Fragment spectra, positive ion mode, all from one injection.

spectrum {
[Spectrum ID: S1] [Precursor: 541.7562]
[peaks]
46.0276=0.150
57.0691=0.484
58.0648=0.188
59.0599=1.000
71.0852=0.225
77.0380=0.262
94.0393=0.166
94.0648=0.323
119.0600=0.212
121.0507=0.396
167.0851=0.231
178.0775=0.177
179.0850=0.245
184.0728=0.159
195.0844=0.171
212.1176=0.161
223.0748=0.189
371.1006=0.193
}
Low-mass fragments fit 94.0648 C6H8N+, 71.0852 C5H11+, 59.0599 C2H7N2+, 58.0648 C3H8N+. Formula: undetermined. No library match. Eluted at 19.7 min.

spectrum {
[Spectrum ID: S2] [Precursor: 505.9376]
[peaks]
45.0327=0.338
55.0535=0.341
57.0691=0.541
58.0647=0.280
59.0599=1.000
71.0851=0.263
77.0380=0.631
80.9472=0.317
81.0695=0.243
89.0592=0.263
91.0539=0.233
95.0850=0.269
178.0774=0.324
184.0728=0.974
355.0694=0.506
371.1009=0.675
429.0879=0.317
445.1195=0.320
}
Low-mass fragments fit 91.0539 C7H7+, 81.0695 C6H9+. Formula: undetermined. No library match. Eluted at 19.7 min.

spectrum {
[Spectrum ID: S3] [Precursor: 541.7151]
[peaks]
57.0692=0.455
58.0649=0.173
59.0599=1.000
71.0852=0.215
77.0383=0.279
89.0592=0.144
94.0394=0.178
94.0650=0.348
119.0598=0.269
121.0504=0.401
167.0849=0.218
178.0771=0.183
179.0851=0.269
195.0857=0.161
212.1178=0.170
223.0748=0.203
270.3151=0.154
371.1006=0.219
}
Low-mass fragments fit 94.0650 C6H8N+, 77.0383 C6H5+, 71.0852 C5H11+, 58.0649 C3H8N+. Formula: undetermined. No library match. Eluted at 19.7 min.

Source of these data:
Study organism: Water
Method: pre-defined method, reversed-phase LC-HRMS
Material: river water passive sampler extract
Accession: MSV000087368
